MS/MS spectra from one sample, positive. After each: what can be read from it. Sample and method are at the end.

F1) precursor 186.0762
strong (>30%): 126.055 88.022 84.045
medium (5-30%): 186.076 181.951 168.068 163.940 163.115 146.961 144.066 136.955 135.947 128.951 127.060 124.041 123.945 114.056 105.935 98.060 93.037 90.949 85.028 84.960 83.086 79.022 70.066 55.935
Ion formula C8H12NO4+; adduct and structure open. Eluted at 185 s.

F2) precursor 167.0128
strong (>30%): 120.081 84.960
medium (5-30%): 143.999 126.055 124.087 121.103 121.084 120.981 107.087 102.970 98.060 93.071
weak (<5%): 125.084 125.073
Reads as calcium adduct ion (CaC5H7N2O2+). A better scan would help confirm this. Eluted at 185 s.

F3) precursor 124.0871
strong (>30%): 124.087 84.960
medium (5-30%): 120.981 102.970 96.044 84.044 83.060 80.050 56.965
Ion formula probably C6H10N3+. A better scan would help confirm this. Some main peaks are unassigned, so the spectrum may be mixed. Eluted at 185 s.

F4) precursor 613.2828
strong (>30%): 480.277 463.271 462.267 [C22H40NO9+ loss of C4H9NOS2] 337.252 126.022 [C2H8NO3S+]
medium (5-30%): 534.257 [C25H44NO7S2+ loss of CH5NO3] 498.294 481.282 479.268 [C23H43O8S+ loss of C3H6N2O2S] 478.270 355.265 354.258 338.262 [C24H34O+•] 336.246 335.236 319.242 255.215 [C16H31S+] 227.182 [C14H27S+] 227.144 [C16H19O+] 225.166 [C14H25S+] 223.151 [C14H23S+] 213.167 [C13H25S+] 211.151 [C13H23S+] 209.133 208.067 [C10H12N2OS+•] 199.149 [C15H19+] 185.135 159.119 148.004 86.096 [C5H12N+] 70.066 [C4H8N+]
weak (<5%): 183.116 [C14H15+]
Ion formula probably C26H49N2O10S2+. Eluted at 187 s.
Chance of each structure for C26H45NO10S2 [M+NH4]+: 3-Sulfocholyltaurine, CC(CCC(=O)NCCS(=O)(=O)O)C1CCC2C3C(O)CC4CC(OS(=O)(=O)O)CCC4(C)C3CC(O)C12C: 12% | not listed: 88%

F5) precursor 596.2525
strong (>30%): 480.269 479.265 [C26H39O8+ loss of H7NO2S2] 462.267 337.251 [C24H33O+] 126.022 [C2H8NO3S+]
medium (5-30%): 497.286 481.276 478.272 463.271 354.251 [C16H36NO7+] 353.248 [C24H33O2+] 338.260 [C24H34O+•] 336.239 335.238 [C24H31O+] 319.241 [C24H31+] 241.162 [C14H25OS+] 229.161 [C13H25OS+] 227.181 227.147 [C13H23OS+] 225.167 [C14H25S+] 213.166 [C13H25S+] 211.151 [C13H23S+] 209.136 [C13H21S+] 208.067 199.151 [C12H23S+] 185.135 [C11H21S+] 161.134 159.119 147.119 145.102 133.103 128.019 [CH6NO6+] 107.087 86.096 [C5H12N+] 72.081 [C4H10N+] 70.066 [C4H8N+]
Ion formula probably C26H46NO10S2+. Eluted at 187 s.
Chance of each structure for C26H45NO10S2 [M+H]+: 3-Sulfocholyltaurine, CC(CCC(=O)NCCS(=O)(=O)O)C1CCC2C3C(O)CC4CC(OS(=O)(=O)O)CCC4(C)C3CC(O)C12C: 47% | not listed: 53%

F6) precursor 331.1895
strong (>30%): 313.184 267.174 [C19H23O+ loss of CH2O2 + H2O] 147.081 [C10H11O+ loss of C10H16O3] 107.086 [C8H11+]
medium (5-30%): 315.196 314.187 313.220 287.199 [C19H27O2+ loss of CO2] 285.186 [C19H25O2+ loss of CH2O2] 269.190 [C19H25O+ loss of CH2O3] 268.178 251.180 [C19H23+ loss of CH4O4] 239.179 [C18H23+ loss of C2H4O4] 231.139 [C15H19O2+ loss of C5H8O2] 225.131 211.112 [C15H15O+ loss of C5H12O3] 187.115 173.096 [C12H13O+ loss of C8H14O3] 171.117 [C13H15+ loss of C7H12O4] 161.132 [C12H17+ loss of C8H10O4] 161.096 [C11H13O+ loss of C9H14O3] 159.117 [C12H15+ loss of C8H12O4] 148.085 147.119 145.102 [C11H13+ loss of C9H14O4] 135.119 133.103 131.086 [C10H11+] 121.101 [C9H13+] 119.086 [C9H11+] 109.101 [C8H13+] 105.070 [C8H9+] 95.085 [C7H11+] 93.071 [C7H9+] 83.086 [C6H11+] 81.070 [C6H9+]
Likely formula C20H26O4 ([M+H]+, ion C20H27O4+). Eluted at 187 s.
Chance of each structure for C20H26O4 [M+H]+: 15-Hydroxy-7-oxodehydroabietic acid, CC(C)(O)c1ccc2c(c1)C(=O)CC1C(C)(C(=O)O)CCCC21C: 14% | not listed: 86%

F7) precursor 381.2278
strong (>30%): 363.217 [C21H31O5+ loss of H2O] 345.206 [C21H29O4+ loss of 2 H2O] 193.123 [C12H17O2+ loss of C9H16O4] 175.112 [C12H15O+] 147.117 [C11H15+]
medium (5-30%): 364.219 346.209 327.195 [C21H27O3+ loss of 3 H2O] 194.127 177.128 [C12H17O+] 176.115 148.120 119.086 [C9H11+] 105.070 [C8H9+] 95.086 [C7H11+] 91.054 [C7H7+] 81.071 [C6H9+]
weak (<5%): 301.183 283.173 165.129 157.103
Likely formula C21H32O6 ([M+H]+, ion C21H33O6+). Eluted at 188 s.

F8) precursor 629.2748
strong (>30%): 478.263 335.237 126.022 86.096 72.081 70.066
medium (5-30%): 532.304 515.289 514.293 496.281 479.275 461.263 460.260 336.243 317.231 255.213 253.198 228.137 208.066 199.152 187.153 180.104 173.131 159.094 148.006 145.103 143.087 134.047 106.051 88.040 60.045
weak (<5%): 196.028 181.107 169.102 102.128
Low-mass fragments fit 143.087 C11H11+, 106.051 C3H8NO3+, 88.040 C3H6NO2+, 86.096 C5H12N+, 72.081 C4H10N+, 70.066 C4H8N+, 60.045 C2H6NO+. Commonly read as 86.096 (leucine or isoleucine immonium), 70.066 (proline immonium), though other structures fit. Eluted at 189 s.

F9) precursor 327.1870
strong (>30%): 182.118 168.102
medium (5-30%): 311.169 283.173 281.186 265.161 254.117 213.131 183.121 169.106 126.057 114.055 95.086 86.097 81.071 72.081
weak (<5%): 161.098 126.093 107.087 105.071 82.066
Low-mass fragments fit 114.055 C5H8NO2+, 95.086 C7H11+, 86.097 C5H12N+, 81.071 C6H9+, 72.081 C4H10N+. Eluted at 189 s.

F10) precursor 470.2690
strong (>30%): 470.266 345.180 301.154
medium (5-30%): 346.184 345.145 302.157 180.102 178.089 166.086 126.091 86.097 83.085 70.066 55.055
Low-mass fragments fit 86.097 C5H12N+, 83.085 C6H11+, 70.066 C4H8N+, 55.055 C4H7+. Commonly read as 86.097 (leucine or isoleucine immonium), though other structures fit. Eluted at 189 s.

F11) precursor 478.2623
strong (>30%): 478.262 [precursor] 353.247 [C24H33O2+ loss of C2H7NO3S] 335.236 [C24H31O+ loss of C2H9NO4S] 126.022 [C2H8NO3S+]
medium (5-30%): 460.252 [C26H38NO4S+ loss of H2O] 368.189 [C19H30NO4S+ loss of C7H10O] 354.251 336.239 317.225 [C24H29+ loss of C2H11NO5S] 243.174 [C17H23O+] 231.174 [C16H23O+] 229.158 [C16H21O+] 227.143 [C16H19O+] 225.164 [C17H21+] 211.148 [C16H19+] 208.064 [C7H14NO4S+] 199.148 [C15H19+] 185.133 [C14H17+] 183.117 [C14H15+] 175.112 [C12H15O+] 171.117 [C13H15+] 159.117 [C12H15+] 157.101 [C12H13+] 149.096 [C10H13O+] 147.117 [C11H15+] 133.101 [C10H13+] 123.080 [C8H11O+] 121.101 [C9H13+] 119.086 [C9H11+] 109.101 [C8H13+] 107.086 [C8H11+] 95.085 [C7H11+] 85.065 [C5H9O+]
weak (<5%): 215.143 [C15H19O+] 145.101 [C11H13+] 81.070 [C6H9+]
Likely formula C26H43NO7S ([M+H-2H2O]+, ion C26H40NO5S+). Class: Steroids and steroid derivatives. Eluted at 190 s.
Chance of each structure: CC(CCC(=O)NCCS(=O)(=O)O)C1CCC2C3C=CC4CC(=O)CCC4(C)C3CC(O)C12C as [M+H-H2O]+ (in silico): 7% | CC(CCC(=O)NCCS(=O)(=O)O)C1CCC2=C3CCC4CC(=O)CCC4(C)C3C=CC21C as [M+H]+ (in silico): 4% | not listed: 89%

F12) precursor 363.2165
strong (>30%): 345.206 [C21H29O4+ loss of H2O] 193.123 [C12H17O2+ loss of C9H14O3] 175.112 [C12H15O+ loss of C9H16O4] 166.086
medium (5-30%): 363.217 [precursor] 346.209 329.181 327.195 [C21H27O3+ loss of 2 H2O] 319.170 311.169 301.184 301.158 283.174 274.070 273.163 [C21H21+ loss of H10O5] 194.081 177.130 176.115 168.104 157.103 151.077 150.093 148.076 147.117 [C11H15+] 133.103 126.024 121.103 119.087 109.102 107.087 105.070 [C8H9+] 95.086 [C7H11+] 93.071 [C7H9+] 91.055 [C7H7+] 81.070 [C6H9+] 57.071 [C4H9+]
Ion formula C21H31O5+; adduct and structure open. A better scan would help confirm this. Eluted at 191 s.

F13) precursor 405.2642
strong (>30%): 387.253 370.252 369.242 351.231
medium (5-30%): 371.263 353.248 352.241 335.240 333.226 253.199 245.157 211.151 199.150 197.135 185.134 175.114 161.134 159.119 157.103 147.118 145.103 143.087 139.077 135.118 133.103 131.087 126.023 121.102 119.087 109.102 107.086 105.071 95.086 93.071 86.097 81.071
Neutral losses: H2O to 387.253, 2 H2O to 369.242, 3 H2O to 351.231. Low-mass fragments fit 135.118 C10H15+, 121.102 C9H13+, 109.102 C8H13+, 107.086 C8H11+, 105.071 C8H9+, 95.086 C7H11+, 93.071 C7H9+, 86.097 C5H12N+, 81.071 C6H9+. Eluted at 191 s.

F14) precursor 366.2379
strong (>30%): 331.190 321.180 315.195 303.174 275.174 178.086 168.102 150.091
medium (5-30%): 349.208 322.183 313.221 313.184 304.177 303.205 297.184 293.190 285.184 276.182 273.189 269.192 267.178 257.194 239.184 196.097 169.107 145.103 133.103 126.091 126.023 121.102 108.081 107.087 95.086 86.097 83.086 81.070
Neutral losses: C2H7N to 321.180, C3H9NO2 to 275.174. Low-mass fragments fit 108.081 C7H10N+, 95.086 C7H11+, 86.097 C5H12N+, 83.086 C6H11+, 81.070 C6H9+. Eluted at 192 s.

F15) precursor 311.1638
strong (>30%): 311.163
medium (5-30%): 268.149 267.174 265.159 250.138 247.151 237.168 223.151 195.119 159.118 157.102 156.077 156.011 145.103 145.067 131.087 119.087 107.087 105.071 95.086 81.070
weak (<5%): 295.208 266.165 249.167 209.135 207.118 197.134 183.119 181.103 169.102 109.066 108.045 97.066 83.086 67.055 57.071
Neutral losses: CO2 to 267.174, CH2O2 to 265.159. Low-mass fragments fit 109.066 C7H9O+, 108.045 C6H6NO+, 97.066 C6H9O+, 95.086 C7H11+, 83.086 C6H11+, 81.070 C6H9+, 67.055 C5H7+, 57.071 C4H9+. Eluted at 192 s.

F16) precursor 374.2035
strong (>30%): 70.065 [C4H8N+]
medium (5-30%): 357.248 329.185 277.159 118.066 95.087 [C7H11+] 86.097 [C5H12N+] 71.069
weak (<5%): 330.193 215.121 170.099 109.102 107.086 [C8H11+] 81.071 [C6H9+]
Ion formula probably C15H28N5O6+. This spectrum alone may not be enough to confirm it. Eluted at 192 s.

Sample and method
Source: Mus musculus
Acquired on: Q-Exactive
Preparation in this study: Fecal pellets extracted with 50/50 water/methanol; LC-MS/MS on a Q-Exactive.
Material: feces
Setting: On counter
Treatment: room air control
Time: collection 14
Medium: high-fat diet
Cage: 4
Genotype: LDLR knockout
Extract: 50/50 water/methanol
Dose: 8 weeks
Latitude and longitude as deposited: 32.84 N, 117.26 W
Data set: Mouse Fecal Metabolites
Repository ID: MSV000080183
